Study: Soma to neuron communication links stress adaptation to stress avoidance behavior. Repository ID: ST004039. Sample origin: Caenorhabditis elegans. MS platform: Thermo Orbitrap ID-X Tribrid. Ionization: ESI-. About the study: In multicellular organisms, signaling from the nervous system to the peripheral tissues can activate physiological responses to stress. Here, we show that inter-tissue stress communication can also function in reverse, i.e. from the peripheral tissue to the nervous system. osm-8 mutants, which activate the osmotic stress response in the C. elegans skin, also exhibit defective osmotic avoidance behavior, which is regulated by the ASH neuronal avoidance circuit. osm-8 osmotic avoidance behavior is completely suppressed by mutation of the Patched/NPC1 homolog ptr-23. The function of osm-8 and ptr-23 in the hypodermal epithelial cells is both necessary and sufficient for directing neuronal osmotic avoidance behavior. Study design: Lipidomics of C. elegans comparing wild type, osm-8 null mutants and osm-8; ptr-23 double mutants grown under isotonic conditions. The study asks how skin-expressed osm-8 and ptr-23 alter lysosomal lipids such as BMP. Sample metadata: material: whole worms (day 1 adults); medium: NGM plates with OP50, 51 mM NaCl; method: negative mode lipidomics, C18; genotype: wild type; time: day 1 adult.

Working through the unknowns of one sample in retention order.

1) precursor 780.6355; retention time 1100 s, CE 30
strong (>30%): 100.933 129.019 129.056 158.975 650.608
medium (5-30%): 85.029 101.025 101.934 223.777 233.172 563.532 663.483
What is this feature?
No formula scored well. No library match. The spectrum may be mixed.

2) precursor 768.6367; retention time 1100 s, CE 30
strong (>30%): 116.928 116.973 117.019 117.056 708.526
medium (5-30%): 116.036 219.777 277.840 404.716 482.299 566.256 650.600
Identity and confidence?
Tentative composition C45H86NO8-. A better scan would help confirm this.

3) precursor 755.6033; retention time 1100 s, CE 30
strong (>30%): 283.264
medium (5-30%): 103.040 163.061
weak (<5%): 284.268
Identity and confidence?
Tentative composition C44H83O9-. A better scan would help confirm this.
Annotated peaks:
- 103.040 = C4H7O3-
- 163.061 = C6H11O5-
- 283.264 = C18H35O2-

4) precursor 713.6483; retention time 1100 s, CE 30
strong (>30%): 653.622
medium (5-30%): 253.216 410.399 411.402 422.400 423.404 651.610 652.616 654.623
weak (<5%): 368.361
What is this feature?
Tentative composition C43H86NO6-. The selected precursor is its M+1 isotope peak.

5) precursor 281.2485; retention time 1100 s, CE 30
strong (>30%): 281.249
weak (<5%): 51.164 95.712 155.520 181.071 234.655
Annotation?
Tentative composition C18H33O2-. A better scan would help confirm this.

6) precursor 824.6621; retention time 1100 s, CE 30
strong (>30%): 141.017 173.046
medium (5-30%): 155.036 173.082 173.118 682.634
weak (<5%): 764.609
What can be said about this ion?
No formula scored well. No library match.

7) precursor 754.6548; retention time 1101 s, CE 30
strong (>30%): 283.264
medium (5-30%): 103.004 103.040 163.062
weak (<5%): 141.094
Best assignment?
Tentative formulas, best first: C45H88NO7-, score 0.82. Top candidate: [M+CH3COO]- of C43H85NO5. Assuming C45H88NO7-: main product ions: 283.264 C18H35O2-, 163.062 C6H11O5-, 103.040 C4H7O3-, 103.004 C3H3O4-. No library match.

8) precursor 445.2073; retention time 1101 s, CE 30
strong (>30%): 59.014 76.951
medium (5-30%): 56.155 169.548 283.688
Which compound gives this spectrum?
Tentative composition C21H33O10-. A better scan would help confirm this. Some main peaks are unassigned, so the spectrum may be mixed. The spectrum may be mixed.
